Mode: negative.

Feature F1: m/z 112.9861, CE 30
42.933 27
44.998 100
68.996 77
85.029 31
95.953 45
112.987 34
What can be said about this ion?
The ion is C2F3O2-. Elutes at 4.4 min.

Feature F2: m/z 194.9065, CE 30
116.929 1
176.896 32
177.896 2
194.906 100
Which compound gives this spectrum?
Reads as inorganic or metal-containing ion. (p = 0.80). Elutes at 4.4 min.

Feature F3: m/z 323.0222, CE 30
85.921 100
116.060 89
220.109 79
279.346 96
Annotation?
Reads as inorganic or metal-containing ion. A better scan would help confirm this. (p = 0.78). Elutes at 4.4 min.

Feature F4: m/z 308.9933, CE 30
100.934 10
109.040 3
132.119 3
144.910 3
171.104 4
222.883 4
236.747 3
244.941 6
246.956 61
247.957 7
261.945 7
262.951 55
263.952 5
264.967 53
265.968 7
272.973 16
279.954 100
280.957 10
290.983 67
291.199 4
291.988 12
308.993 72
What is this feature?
Reads as inorganic or metal-containing ion. (p = 0.80). Elutes at 4.4 min.

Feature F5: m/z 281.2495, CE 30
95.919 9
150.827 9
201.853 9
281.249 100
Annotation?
The ion is C18H33O2-. Elutes at 4.4 min.

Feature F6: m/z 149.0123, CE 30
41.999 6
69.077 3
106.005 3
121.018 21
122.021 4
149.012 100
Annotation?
Neutral losses: CO to 121.018, HNCO to 106.005. Elutes at 4.5 min.

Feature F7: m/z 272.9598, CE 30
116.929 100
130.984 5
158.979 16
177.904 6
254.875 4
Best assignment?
Reads as inorganic or metal-containing ion. (p = 0.80) The spectrum may be mixed. Elutes at 4.5 min.

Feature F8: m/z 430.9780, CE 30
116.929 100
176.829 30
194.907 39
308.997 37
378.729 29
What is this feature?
Reads as inorganic or metal-containing ion. (p = 0.65). Elutes at 4.5 min.

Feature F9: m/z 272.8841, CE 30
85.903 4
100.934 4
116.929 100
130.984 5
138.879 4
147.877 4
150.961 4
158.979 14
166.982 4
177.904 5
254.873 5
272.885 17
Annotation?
Reads as inorganic or metal-containing ion. (p = 0.80). Elutes at 4.5 min.

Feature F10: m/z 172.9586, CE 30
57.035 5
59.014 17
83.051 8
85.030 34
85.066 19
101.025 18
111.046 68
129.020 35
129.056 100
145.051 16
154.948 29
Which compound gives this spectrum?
No annotation. The spectrum may be mixed. Elutes at 4.5 min.

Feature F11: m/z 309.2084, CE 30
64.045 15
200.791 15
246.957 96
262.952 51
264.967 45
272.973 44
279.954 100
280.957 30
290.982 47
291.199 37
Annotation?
Best ion formula, uncertain: C18H29O4-. This ion alone may not settle the call. Much of the strong signal is not assigned to this ion. The spectrum may be mixed. Elutes at 4.5 min.

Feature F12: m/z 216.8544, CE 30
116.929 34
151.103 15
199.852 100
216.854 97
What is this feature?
Reads as inorganic or metal-containing ion. A better scan would help confirm this. (p = 0.78). Elutes at 4.5 min.

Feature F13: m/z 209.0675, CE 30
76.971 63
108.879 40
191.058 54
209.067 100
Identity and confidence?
Best ion formula, uncertain: C7H13O7-. Elutes at 4.5 min.

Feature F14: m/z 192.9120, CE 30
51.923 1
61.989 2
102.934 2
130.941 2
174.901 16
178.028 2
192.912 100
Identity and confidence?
Reads as inorganic or metal-containing ion. (p = 0.80). Elutes at 4.5 min.

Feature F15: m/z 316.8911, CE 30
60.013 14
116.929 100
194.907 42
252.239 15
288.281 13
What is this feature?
Reads as inorganic or metal-containing ion. A better scan would help confirm this. (p = 0.78). Elutes at 4.5 min.

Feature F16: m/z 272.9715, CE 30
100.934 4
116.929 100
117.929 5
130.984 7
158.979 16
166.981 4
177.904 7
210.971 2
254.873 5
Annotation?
Reads as inorganic or metal-containing ion. (p = 0.80) The spectrum may be mixed. Elutes at 4.5 min.

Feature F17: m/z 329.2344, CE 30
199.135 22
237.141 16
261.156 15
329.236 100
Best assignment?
The ion is C18H33O5-. Elutes at 4.5 min.

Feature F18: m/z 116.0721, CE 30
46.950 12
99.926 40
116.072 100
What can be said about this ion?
The ion is C5H10NO2-. A better scan would help confirm this. Elutes at 4.5 min.

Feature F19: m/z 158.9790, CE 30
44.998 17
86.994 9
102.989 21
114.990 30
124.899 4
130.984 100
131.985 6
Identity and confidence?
Likely magnesium adduct ion: MgC3H3O6-. (p = 0.86). Elutes at 4.5 min.

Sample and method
Instrument: Thermo Orbitrap Exploris 120
Study design: Psychrophilic and thermophilic bacterial isolates from raw cow milk were re-inoculated into sterilized milk to profile their metabolites. The study asks how the two groups differ in metabolic signatures relevant to milk spoilage and safety. Each isolate has one run per ion mode.
Run details: group: thermophile; strain: isolate BR2; treatment: thermophilic isolate inoculated, 55 C for 48 hours; method: negative ion mode; material: sterilized milk culture
Dataset: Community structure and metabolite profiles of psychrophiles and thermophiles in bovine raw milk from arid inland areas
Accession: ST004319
